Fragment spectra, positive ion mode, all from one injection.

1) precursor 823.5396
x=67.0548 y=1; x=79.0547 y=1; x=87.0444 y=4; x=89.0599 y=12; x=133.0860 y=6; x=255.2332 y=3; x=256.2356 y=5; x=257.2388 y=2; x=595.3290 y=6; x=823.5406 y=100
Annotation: Tentatively CCCCCCCCCCCCCC(=O)OCCOCCOCCOCCOCCOCCOCCOCCOCCOCCOCCOCCOCCO or a related isomer (C40H80O15, [M+Na]+). This ion alone may not settle the call. RT 7.3 min.
Peak formulas, by exact mass: 823.5406 C40H80NaO15+ precursor; 595.3290 C26H52NaO13+; 255.2332 C16H31O2+; 89.0599 C4H9O2+; 87.0444 C4H7O2+; 79.0547 C6H7+; 67.0548 C5H7+

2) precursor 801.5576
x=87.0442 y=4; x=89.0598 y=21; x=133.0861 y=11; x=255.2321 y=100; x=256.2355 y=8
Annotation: [M+H]+ of C40H80O15; probably CCCCCCCCCCCCCC(=O)OCCOCCOCCOCCOCCOCCOCCOCCOCCOCCOCCOCCOCCO or a near isomer. RT 7.3 min.
Ranked candidates for C40H80O15 [M+H]+: CCCCCCCCCCCCCC(=O)OCCOCCOCCOCCOCCOCCOCCOCCOCCOCCOCCOCCOCCO (75%); none of these (25%)
Peak formulas, by exact mass: 255.2321 C16H31O2+; 89.0598 C4H9O2+

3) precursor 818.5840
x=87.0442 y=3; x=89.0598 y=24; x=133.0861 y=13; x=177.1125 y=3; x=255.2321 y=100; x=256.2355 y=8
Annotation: [M+NH4]+ of C40H80O15; probably CCCCCCCCCCCCCC(=O)OCCOCCOCCOCCOCCOCCOCCOCCOCCOCCOCCOCCOCCO or a near isomer. Class: Fatty Acyls. RT 7.4 min.
Ranked candidates for C40H80O15 [M+NH4]+: CCCCCCCCCCCCCC(=O)OCCOCCOCCOCCOCCOCCOCCOCCOCCOCCOCCOCCOCCO (78%); none of these (22%)
Peak formulas, by exact mass: 255.2321 C16H31O2+; 89.0598 C4H9O2+

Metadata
Organism or sample type: Homo sapiens
MS platform: Q Exactive
Study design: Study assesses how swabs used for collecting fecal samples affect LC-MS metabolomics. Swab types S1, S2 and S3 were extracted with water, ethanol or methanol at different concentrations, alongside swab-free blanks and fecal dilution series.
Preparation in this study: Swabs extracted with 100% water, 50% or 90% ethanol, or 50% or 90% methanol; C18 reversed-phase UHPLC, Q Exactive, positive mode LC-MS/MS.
Run details: extract: 100% water; material: feces; method: C18 RP-UHPLC Q Exactive positive; swab type: S1
Dataset: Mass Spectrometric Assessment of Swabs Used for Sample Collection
